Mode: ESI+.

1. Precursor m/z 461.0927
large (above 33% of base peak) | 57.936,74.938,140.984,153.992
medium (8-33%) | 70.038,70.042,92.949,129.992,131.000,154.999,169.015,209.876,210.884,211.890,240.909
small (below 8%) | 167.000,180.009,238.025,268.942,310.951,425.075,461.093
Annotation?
Likely inorganic or metal-containing ion. Elutes at 487 s.

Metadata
MS platform: Q Exactive
Preparation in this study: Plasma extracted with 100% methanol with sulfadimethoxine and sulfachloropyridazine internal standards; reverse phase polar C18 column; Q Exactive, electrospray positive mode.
Run type: pooled QC
Method: polar C18, positive mode, Q Exactive
Study: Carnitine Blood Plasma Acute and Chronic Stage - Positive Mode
